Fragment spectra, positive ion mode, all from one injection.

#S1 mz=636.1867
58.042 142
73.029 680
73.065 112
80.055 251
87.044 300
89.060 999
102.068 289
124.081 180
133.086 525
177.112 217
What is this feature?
By mass alone: 133.086 C6H13O3+, 89.060 C4H9O2+, 87.044 C4H7O2+, 73.065 C4H9O+, 73.029 C3H5O2+. Commonly read as 133.086 (polyethylene glycol unit), 89.060 (polyethylene glycol unit), though other structures fit. Formula: undetermined. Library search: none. Retention time: 4.2 min.

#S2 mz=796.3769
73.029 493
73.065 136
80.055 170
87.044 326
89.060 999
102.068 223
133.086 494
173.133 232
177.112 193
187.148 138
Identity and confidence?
By mass alone: 173.133 C13H17+, 133.086 C6H13O3+, 89.060 C4H9O2+, 87.044 C4H7O2+, 73.065 C4H9O+, 73.029 C3H5O2+. Commonly read as 133.086 (polyethylene glycol unit), 89.060 (polyethylene glycol unit), though other structures fit. Formula: undetermined. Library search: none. Retention time: 4.2 min.

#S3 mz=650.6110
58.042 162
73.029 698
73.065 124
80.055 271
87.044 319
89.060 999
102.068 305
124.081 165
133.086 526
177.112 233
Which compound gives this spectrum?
By mass alone: 133.086 C6H13O3+, 89.060 C4H9O2+, 87.044 C4H7O2+, 73.065 C4H9O+, 73.029 C3H5O2+. Commonly read as 133.086 (polyethylene glycol unit), 89.060 (polyethylene glycol unit), though other structures fit. Formula: undetermined. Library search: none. Retention time: 4.2 min.

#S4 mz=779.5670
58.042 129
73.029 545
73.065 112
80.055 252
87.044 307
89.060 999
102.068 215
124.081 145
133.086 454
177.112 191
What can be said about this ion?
By mass alone: 133.086 C6H13O3+, 89.060 C4H9O2+, 87.044 C4H7O2+, 73.065 C4H9O+, 73.029 C3H5O2+. Commonly read as 133.086 (polyethylene glycol unit), 89.060 (polyethylene glycol unit), though other structures fit. Formula: undetermined. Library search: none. Retention time: 4.2 min.

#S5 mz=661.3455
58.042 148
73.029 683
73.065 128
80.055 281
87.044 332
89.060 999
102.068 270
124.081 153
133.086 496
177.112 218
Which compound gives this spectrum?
By mass alone: 133.086 C6H13O3+, 89.060 C4H9O2+, 87.044 C4H7O2+, 73.065 C4H9O+, 73.029 C3H5O2+. Commonly read as 133.086 (polyethylene glycol unit), 89.060 (polyethylene glycol unit), though other structures fit. Formula: undetermined. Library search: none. Retention time: 4.2 min.

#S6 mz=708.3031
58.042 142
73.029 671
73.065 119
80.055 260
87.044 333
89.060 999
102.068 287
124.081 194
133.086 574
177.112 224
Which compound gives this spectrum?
By mass alone: 133.086 C6H13O3+, 89.060 C4H9O2+, 87.044 C4H7O2+, 73.065 C4H9O+, 73.029 C3H5O2+. Commonly read as 133.086 (polyethylene glycol unit), 89.060 (polyethylene glycol unit), though other structures fit. Formula: undetermined. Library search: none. Retention time: 4.2 min.

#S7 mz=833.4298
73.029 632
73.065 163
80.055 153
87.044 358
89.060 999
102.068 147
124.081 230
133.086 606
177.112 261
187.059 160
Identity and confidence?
Ion formula probably C42H66NaO15+. Confidence 0.62. Retention time: 4.3 min.
Assigned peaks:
- 187.059 = C6H12NaO5+
- 177.112 = C8H17O4+
- 133.086 = C6H13O3+
- 89.060 = C4H9O2+
- 87.044 = C4H7O2+
- 73.065 = C4H9O+
- 73.029 = C3H5O2+

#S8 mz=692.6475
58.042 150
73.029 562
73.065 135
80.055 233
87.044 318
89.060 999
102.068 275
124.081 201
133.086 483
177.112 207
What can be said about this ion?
By mass alone: 133.086 C6H13O3+, 89.060 C4H9O2+, 87.044 C4H7O2+, 73.065 C4H9O+, 73.029 C3H5O2+. Commonly read as 133.086 (polyethylene glycol unit), 89.060 (polyethylene glycol unit), though other structures fit. Formula: undetermined. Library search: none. Retention time: 4.3 min.

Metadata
Sample origin: Homo sapiens
Mass spectrometer: Q Exactive
Study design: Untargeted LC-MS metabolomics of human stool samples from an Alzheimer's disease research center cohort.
Material: stool
Title: U19 Stanford ADRC Samples
Keywords: metabolomics, stool samples
